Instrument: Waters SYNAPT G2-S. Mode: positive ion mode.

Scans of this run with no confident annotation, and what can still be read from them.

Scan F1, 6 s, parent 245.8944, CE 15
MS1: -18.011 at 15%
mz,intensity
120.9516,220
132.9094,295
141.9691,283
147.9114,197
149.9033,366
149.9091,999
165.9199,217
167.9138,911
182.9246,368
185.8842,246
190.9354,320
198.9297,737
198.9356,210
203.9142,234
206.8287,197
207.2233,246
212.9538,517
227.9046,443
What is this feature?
Reads as inorganic or metal-containing ion. This scan alone may not settle the call. Confidence 0.78.

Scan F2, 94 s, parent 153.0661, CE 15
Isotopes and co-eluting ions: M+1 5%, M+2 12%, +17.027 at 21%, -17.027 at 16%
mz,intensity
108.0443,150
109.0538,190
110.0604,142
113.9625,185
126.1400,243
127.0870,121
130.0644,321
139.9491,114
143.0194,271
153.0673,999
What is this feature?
The ion is C7H9N2O2+. This scan alone may not settle the call. Much of the strong signal is not assigned to this ion.

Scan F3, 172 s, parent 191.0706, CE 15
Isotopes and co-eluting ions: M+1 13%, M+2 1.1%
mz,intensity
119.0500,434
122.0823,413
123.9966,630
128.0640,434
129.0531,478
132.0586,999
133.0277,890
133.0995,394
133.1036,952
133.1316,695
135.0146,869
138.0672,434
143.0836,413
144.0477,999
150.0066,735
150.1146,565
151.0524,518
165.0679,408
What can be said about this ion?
The ion is C11H11O3+. This scan alone may not settle the call. Much of the strong signal is not assigned to this ion.

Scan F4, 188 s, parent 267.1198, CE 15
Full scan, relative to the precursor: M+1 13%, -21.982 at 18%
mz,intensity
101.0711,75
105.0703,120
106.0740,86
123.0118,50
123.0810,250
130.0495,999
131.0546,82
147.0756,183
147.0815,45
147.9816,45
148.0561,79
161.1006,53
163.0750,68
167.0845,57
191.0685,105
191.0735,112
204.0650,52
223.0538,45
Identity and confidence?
Formula candidates: C10H15N6O3+ (score 0.10, explains 61%). Small ions: 147.0756 C5H11N2O3+, 105.0703 C8H9+, 101.0711 C4H9N2O+.

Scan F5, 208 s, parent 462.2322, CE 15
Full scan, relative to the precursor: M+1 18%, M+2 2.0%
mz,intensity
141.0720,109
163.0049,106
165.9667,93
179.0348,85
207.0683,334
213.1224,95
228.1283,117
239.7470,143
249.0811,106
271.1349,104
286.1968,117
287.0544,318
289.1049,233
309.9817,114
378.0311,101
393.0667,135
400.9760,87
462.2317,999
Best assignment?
Unassigned.

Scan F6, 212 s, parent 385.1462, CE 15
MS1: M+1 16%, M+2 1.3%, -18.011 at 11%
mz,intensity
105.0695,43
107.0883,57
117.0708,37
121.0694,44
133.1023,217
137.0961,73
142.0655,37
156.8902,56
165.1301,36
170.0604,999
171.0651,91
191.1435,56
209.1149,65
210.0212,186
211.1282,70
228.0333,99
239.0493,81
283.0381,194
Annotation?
The ion is C16H26NaO9+. This scan alone may not settle the call. Much of the strong signal is not assigned to this ion.

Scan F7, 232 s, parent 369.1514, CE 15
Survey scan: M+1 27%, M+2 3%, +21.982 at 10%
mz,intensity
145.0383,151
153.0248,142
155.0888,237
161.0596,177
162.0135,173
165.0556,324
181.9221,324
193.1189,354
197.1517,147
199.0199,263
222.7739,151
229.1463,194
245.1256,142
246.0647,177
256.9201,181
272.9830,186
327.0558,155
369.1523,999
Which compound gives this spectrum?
Ion formula probably C16H26NaO8+. This scan alone may not settle the call. Much of the strong signal is not assigned to this ion.

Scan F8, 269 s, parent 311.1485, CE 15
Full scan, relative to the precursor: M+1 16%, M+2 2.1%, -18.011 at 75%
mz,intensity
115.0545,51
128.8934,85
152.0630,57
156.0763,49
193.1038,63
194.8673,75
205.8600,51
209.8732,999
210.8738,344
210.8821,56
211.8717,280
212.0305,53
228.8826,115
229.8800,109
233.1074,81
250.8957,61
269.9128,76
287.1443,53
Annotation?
Ion formula probably C16H23O6+. This scan alone may not settle the call. Much of the strong signal is not assigned to this ion.

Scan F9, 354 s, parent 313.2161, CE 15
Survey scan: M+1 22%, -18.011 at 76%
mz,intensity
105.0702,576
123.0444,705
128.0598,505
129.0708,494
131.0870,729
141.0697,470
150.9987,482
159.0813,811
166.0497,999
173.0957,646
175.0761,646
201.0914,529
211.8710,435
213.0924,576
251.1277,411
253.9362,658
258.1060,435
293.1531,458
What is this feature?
Ion formula probably C21H29O2+. Much of the strong signal is not assigned to this ion.

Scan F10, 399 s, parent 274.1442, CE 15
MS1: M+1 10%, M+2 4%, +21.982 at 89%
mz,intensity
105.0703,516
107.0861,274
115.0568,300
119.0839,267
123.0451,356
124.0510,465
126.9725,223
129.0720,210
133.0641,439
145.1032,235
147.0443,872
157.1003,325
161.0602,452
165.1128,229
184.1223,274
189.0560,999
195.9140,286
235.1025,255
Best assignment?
Ion formula probably C16H20NO3+. Much of the strong signal is not assigned to this ion.

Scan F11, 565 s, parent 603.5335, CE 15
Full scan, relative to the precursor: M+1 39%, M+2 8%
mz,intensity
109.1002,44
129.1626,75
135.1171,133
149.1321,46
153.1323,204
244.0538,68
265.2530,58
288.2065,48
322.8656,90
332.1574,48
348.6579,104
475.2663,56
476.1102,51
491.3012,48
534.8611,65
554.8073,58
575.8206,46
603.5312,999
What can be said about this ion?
Small ions: 135.1171 C10H15+, 129.1626 C9H21+.

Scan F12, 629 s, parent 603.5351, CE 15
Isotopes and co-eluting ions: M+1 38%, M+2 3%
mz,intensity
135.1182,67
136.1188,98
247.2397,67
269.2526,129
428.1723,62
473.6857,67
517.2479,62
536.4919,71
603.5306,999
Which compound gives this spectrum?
Ion formula probably C39H71O4+.

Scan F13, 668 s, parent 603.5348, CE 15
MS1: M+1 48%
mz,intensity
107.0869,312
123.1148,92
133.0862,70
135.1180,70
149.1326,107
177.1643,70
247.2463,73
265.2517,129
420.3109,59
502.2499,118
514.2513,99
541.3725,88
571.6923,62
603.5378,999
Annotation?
Fragment formulas: 265.2517 C18H33O+, 177.1643 C13H21+, 149.1326 C11H17+, 135.1180 C10H15+, 107.0869 C8H11+. Likely formula C39H72O5 ([M+H-H2O]+, ion C39H71O4+). Confidence 0.74.

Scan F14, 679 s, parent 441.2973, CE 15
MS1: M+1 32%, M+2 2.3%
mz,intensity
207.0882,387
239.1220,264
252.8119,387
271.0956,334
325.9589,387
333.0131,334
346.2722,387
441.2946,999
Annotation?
Ion formula probably C26H42NaO4+. This ion alone may not settle the call. Much of the strong signal is not assigned to this ion.

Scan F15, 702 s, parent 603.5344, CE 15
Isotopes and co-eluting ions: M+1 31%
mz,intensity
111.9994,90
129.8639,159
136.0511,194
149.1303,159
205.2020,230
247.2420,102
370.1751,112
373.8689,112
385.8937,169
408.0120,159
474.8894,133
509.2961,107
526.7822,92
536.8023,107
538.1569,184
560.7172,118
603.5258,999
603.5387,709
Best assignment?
Ion formula probably C39H71O4+.

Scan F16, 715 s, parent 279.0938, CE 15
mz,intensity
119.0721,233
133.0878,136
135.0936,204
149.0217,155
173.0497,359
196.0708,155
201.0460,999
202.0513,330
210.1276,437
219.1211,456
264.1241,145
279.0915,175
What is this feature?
Tentatively Triphenylphosphine oxide, O=P(c1ccccc1)(c1ccccc1)c1ccccc1 (C18H15OP, [M+H]+). Much of the strong signal is not assigned to this ion. The spectrum may be mixed.

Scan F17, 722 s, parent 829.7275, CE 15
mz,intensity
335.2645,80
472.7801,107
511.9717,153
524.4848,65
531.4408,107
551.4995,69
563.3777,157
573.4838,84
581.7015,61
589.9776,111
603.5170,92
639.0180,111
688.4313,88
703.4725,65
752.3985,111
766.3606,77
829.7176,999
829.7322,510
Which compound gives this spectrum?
Fragment formulas: 573.4838 C37H65O4+, 551.4995 C35H67O4+, 531.4408 C34H59O4+. Ion formula probably C53H97O6+.

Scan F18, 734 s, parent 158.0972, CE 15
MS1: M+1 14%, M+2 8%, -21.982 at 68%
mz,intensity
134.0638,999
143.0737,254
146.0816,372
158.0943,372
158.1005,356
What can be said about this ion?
The ion is C11H12N+. This scan alone may not settle the call. Much of the strong signal is not assigned to this ion.

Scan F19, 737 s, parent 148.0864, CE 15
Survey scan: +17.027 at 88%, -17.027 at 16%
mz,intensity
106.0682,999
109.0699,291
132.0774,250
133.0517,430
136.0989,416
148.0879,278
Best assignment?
Ion formula probably C8H10N3+. This scan alone may not settle the call. Much of the strong signal is not assigned to this ion.

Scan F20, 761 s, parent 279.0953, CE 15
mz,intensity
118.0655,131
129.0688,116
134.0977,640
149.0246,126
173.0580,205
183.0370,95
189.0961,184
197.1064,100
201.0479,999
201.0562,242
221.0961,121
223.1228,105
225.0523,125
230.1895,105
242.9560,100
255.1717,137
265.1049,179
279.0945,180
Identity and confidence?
The ion is C18H16OP+. This scan alone may not settle the call. Much of the strong signal is not assigned to this ion. The spectrum may be mixed.

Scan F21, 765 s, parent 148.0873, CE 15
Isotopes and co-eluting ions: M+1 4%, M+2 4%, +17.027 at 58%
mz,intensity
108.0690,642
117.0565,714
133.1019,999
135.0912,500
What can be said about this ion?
The ion is C8H10N3+. This scan alone may not settle the call. Much of the strong signal is not assigned to this ion.

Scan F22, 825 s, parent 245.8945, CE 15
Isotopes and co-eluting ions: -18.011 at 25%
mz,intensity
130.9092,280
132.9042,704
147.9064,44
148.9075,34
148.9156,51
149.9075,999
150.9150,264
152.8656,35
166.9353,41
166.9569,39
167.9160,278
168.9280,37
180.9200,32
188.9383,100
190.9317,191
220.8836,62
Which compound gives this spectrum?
Reads as inorganic or metal-containing ion. Confidence 0.80.

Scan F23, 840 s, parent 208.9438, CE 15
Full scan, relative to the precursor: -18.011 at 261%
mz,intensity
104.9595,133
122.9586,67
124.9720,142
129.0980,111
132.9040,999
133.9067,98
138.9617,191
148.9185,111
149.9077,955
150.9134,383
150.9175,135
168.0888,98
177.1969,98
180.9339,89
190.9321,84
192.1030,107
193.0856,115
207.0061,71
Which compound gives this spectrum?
Reads as inorganic or metal-containing ion. Confidence 0.80.

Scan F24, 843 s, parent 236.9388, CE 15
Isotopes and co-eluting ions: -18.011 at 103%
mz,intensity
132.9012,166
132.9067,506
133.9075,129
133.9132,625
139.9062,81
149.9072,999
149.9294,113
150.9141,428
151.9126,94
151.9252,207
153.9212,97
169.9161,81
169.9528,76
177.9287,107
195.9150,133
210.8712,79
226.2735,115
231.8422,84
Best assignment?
Reads as inorganic or metal-containing ion. This scan alone may not settle the call. Confidence 0.78.

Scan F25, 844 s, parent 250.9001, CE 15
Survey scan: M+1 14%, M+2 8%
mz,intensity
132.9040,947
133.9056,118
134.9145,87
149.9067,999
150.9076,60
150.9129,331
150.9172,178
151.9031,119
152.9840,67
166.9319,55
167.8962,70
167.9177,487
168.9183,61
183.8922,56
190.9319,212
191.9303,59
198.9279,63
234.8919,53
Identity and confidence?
Reads as inorganic or metal-containing ion. Confidence 0.80.
